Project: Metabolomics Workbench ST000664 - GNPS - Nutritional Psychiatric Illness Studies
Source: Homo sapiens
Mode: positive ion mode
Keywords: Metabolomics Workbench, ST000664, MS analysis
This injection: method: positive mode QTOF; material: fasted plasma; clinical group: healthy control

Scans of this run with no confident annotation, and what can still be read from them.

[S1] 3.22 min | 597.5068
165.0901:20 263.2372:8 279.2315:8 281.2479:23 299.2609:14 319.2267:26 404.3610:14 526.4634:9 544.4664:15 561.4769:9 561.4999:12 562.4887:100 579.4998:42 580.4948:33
Tentative composition C36H69O6+.

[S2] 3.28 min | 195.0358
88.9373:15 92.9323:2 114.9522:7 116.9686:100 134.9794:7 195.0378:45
Likely inorganic or metal-containing ion. Confidence 0.80.

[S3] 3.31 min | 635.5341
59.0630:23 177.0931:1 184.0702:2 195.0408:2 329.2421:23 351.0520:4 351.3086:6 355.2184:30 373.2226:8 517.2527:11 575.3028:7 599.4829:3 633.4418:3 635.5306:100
Tentative composition C38H71N2O5+. Another ion of the same compound would help confirm this.

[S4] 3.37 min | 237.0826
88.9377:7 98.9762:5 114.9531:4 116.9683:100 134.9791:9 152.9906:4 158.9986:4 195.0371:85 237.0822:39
Likely calcium adduct ion: CaC8H21O3S+. Confidence 0.93.

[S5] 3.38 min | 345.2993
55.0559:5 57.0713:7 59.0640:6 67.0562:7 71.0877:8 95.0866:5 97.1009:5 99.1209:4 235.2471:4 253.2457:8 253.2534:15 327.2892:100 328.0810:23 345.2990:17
Tentatively the lipid MG 17:0 (C20H40O4, [M+H]+). A better scan would help confirm this. Confidence 0.67.
Assigned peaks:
- 95.0866 C7H11+
- 97.1009 C7H13+
- 253.2534 C17H33O+ (C3H8O3 lost)
- 327.2892 C20H39O3+ (H2O lost)
- 345.2990 C20H41O4+ precursor

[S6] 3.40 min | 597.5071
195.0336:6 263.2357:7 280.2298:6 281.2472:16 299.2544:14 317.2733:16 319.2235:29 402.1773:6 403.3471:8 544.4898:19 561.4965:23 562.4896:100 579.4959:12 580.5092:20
Tentative composition C36H69O6+.

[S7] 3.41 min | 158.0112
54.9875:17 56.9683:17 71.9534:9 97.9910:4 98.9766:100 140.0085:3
Likely inorganic or metal-containing ion. Confidence 0.80.

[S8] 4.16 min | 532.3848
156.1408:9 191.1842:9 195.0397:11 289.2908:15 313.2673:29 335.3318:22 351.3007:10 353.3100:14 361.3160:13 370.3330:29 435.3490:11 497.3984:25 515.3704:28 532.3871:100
Mass differences fit C6H10O5 to 370.3330.

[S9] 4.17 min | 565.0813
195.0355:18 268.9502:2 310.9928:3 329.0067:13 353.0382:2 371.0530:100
Formula candidates: C16H27N2O16P2+ (100% of fragment height).

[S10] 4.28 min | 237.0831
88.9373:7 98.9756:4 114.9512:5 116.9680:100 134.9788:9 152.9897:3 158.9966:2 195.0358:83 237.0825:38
Likely calcium adduct ion: CaC8H21O3S+. Confidence 0.93.

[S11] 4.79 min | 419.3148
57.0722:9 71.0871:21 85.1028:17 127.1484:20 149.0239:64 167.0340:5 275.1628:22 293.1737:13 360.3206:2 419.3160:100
[M+H]+ of C26H42O4; a weak lead is Diisononyl phthalate, CC(C)CCCCCCOC(=O)c1ccccc1C(=O)OCCCCCCC(C)C or something close to it. Class: Benzene and substituted derivatives. Confidence 0.54.
Assigned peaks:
- 127.1484 C9H19+
- 149.0239 C8H5O3+
- 167.0340 C8H7O4+
- 275.1628 C17H23O3+
- 293.1737 C17H25O4+
- 419.3160 C26H43O4+ precursor
Possible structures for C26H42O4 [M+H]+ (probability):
- Diisononyl phthalate, CC(C)CCCCCCOC(=O)c1ccccc1C(=O)OCCCCCCC(C)C: 0.54
- Bis(3,5,5-trimethylhexyl) phthalate, CC(CCOC(=O)c1ccccc1C(=O)OCCC(C)CC(C)(C)C)CC(C)(C)C: 0.08
- none of these: 0.38

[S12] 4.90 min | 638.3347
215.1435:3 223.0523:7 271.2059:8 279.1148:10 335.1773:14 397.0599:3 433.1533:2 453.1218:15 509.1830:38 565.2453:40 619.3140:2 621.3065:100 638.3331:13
Tentative composition C33H54NO7P2+. Confidence 0.59.
Assigned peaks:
- 223.0523 C11H12O3P+
- 271.2059 C19H27O+
- 279.1148 C15H20O3P+
- 453.1218 C21H27O7P2+
- 509.1830 C25H35O7P2+
- 565.2453 C29H43O7P2+ (C4H11N lost)
- 621.3065 C33H51O7P2+ (NH3 lost)
- 638.3331 C33H54NO7P2+ precursor
Possible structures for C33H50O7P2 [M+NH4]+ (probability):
- CC(C)(C)c1ccc(OP2OCC3(CO2)COP(=O)(Oc2ccc(C(C)(C)C)cc2C(C)(C)C)OC3)c(C(C)(C)C)c1: 0.39
- none of these: 0.61

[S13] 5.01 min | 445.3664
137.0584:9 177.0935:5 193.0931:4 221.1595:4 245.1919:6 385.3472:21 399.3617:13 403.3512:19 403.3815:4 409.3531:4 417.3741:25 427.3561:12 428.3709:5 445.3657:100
Tentative composition C29H49O3+. A better scan would help confirm this.

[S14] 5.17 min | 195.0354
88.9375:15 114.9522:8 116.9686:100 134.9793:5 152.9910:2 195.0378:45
Likely inorganic or metal-containing ion. Confidence 0.80.

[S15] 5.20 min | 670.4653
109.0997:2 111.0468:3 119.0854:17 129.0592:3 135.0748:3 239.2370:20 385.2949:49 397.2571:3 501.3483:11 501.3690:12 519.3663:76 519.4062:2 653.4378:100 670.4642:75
Tentative composition C40H64NO7+. Confidence 0.62.
Assigned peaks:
- 119.0854 C9H11+
- 239.2370 C16H31O+
- 385.2949 C22H41O5+
- 501.3483 C30H47NO5+•
- 519.3663 C31H51O6+
- 653.4378 C40H61O7+ (NH3 lost)
- 670.4642 C40H64NO7+ precursor

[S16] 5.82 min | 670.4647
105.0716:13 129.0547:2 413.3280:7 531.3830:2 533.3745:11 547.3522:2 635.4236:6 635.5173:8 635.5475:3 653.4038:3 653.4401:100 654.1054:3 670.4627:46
C40H64NO7+; most likely C40H60O7 as [M+NH4]+. No structure assigned. A better scan would help confirm this. Confidence 0.74.
Assigned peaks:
- 413.3280 C24H45O5+
- 533.3745 C31H51NO6+•
- 653.4401 C40H61O7+ (NH3 lost)
- 670.4627 C40H64NO7+ precursor
Possible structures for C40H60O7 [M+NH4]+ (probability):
- CCCCCCCCCCCCCCCCCC(=O)OCC(O)C1OC(c2ccc(C)cc2)OC2COC(c3ccc(C)cc3)OC21: 0.30
- none of these: 0.70

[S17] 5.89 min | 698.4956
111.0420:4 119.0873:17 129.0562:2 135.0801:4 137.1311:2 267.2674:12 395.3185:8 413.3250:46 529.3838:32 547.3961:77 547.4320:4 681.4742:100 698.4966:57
Tentative composition C42H68NO7+. Confidence 0.64.
Assigned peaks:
- 135.0801 C9H11O+
- 267.2674 C18H35O+
- 413.3250 C24H45O5+
- 547.3961 C33H55O6+
- 681.4742 C42H65O7+ (NH3 lost)
- 698.4966 C42H68NO7+ precursor
Possible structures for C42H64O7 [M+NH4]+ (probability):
- CCCCCCCCCCCCCCCCCC(=O)OCC(O)C1OC(c2ccc(C)c(C)c2)OC2COC(c3ccc(C)c(C)c3)OC21: 0.23
- none of these: 0.77

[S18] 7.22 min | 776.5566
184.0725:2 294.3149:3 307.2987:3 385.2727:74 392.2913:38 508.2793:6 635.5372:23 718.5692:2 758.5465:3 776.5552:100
Tentatively the lipid PE O-40:7 (C45H78NO7P, [M+H]+). Confidence 0.51.
Assigned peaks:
- 307.2987 C21H39O+
- 392.2913 C20H43NO4P+
- 508.2793 C27H43NO6P+
- 758.5465 C45H77NO6P+ (H2O lost)
- 776.5552 C45H79NO7P+ precursor

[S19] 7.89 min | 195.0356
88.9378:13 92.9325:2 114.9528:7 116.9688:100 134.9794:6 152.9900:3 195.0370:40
Likely inorganic or metal-containing ion. Confidence 0.80.

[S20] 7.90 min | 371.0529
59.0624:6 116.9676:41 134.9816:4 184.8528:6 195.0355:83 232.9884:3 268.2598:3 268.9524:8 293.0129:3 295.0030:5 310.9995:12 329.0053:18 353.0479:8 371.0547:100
Likely metal adduct ion. Confidence 0.78.

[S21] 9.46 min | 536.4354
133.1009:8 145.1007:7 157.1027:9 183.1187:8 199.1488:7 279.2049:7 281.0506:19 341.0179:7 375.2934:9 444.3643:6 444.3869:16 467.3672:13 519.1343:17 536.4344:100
Small ions: 145.1007 C11H13+, 133.1009 C10H13+.

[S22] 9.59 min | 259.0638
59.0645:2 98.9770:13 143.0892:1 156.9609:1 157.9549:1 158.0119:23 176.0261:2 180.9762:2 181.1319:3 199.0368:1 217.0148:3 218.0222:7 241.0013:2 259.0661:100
Likely iron adduct ion: FeC13H17NO+. Confidence 0.67.

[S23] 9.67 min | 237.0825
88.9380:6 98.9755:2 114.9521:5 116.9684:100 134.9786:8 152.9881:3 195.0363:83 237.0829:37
Likely calcium adduct ion: CaC8H21O3S+. Confidence 0.93.

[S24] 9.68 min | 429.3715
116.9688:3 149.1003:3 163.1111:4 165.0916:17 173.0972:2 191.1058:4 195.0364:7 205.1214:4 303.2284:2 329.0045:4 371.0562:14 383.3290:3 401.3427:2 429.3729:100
C29H49O2+; most likely C29H48O2 as [M+H]+. No structure assigned. A better scan would help confirm this. Confidence 0.77.
Assigned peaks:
- 163.1111 C11H15O+
- 165.0916 C10H13O2+
- 173.0972 C12H13O+
- 191.1058 C12H15O2+
- 205.1214 C13H17O2+
- 383.3290 C27H43O+ (C2H6O lost)
- 401.3427 C27H45O2+ (C2H4 lost)
- 429.3729 C29H49O2+ precursor
Possible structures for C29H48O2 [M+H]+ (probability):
- Cc1c(C)c2c(c(C)c1O)CCC(C)(C=CCC(C)CCCC(C)CCCC(C)C)O2: 0.23
- C=C(C)C(CCC(C)CCCC(C)C)CCC1(C)CCc2c(C)c(O)c(C)c(C)c2O1: 0.03
- none of these: 0.74

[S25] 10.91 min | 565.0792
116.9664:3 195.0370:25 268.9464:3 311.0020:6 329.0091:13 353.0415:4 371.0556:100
Formula candidates: C16H27N2O16P2+ (100% of fragment height).

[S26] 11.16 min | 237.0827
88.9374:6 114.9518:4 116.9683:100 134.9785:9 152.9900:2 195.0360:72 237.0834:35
Likely calcium adduct ion: CaC8H21O3S+. Confidence 0.93.

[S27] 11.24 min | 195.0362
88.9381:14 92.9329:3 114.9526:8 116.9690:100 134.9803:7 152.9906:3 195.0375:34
Likely inorganic or metal-containing ion. Confidence 0.80.

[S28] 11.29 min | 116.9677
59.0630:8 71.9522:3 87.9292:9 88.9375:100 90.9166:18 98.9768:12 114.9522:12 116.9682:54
Likely inorganic or metal-containing ion. Confidence 0.80.

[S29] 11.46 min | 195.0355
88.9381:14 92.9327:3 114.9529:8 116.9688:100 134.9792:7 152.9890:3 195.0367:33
Likely inorganic or metal-containing ion. Confidence 0.80.
